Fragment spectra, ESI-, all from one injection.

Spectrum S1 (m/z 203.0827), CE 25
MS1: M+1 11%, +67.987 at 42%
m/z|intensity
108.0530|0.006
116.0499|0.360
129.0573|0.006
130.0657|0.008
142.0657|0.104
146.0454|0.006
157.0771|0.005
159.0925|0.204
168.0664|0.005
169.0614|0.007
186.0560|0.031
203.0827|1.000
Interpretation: Ion formula C11H11N2O2-; adduct and structure open. tR 0.8 min.

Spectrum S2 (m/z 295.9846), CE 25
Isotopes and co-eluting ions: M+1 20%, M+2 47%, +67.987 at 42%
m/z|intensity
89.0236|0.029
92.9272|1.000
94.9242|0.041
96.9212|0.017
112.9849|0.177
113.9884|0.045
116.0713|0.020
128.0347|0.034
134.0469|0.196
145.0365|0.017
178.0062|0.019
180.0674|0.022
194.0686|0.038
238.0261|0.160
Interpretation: Likely inorganic or metal-containing ion. tR 0.8 min.

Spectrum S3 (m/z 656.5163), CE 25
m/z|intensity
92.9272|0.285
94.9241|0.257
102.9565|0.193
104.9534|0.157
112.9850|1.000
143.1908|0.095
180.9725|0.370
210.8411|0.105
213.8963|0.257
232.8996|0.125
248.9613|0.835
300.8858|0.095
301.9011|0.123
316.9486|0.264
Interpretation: Likely inorganic or metal-containing ion. tR 0.8 min.

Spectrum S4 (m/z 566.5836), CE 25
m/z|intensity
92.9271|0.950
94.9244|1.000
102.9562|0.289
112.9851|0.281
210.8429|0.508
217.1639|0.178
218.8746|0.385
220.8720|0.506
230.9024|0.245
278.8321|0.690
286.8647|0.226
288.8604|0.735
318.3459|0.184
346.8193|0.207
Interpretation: Likely inorganic or metal-containing ion. tR 0.8 min.

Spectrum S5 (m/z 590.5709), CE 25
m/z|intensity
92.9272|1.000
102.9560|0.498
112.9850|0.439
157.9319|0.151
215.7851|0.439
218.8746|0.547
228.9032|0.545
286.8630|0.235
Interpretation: Likely inorganic or metal-containing ion. tR 0.9 min.

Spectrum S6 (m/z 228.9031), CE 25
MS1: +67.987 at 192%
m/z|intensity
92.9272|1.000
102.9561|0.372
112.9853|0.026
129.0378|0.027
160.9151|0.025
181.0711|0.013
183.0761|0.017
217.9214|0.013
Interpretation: Likely inorganic or metal-containing ion. tR 0.9 min.

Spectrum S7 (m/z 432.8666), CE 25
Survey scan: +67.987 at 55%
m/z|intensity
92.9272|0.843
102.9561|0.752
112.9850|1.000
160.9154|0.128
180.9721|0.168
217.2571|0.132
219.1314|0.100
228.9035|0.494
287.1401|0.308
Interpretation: Likely inorganic or metal-containing ion. tR 0.9 min.

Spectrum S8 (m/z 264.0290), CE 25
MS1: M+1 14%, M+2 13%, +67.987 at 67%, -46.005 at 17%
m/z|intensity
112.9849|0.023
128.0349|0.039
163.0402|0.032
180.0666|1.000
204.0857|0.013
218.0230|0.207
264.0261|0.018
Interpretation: Losses from the precursor: CH2O2 to 218.0230. Formula candidates: C9H11ClNO6-, score 0.44. tR 0.9 min.

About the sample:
Organism or sample type: Homo sapiens
Mass spectrometer: ABI Sciex 6600 TripleTOF
Preparation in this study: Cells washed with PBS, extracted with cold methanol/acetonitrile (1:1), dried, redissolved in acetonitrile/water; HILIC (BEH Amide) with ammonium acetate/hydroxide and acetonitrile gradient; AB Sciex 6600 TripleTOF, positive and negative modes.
Material: Cultured cells
Strain: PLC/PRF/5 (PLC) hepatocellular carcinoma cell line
Genotype: circLARP2 knockout
This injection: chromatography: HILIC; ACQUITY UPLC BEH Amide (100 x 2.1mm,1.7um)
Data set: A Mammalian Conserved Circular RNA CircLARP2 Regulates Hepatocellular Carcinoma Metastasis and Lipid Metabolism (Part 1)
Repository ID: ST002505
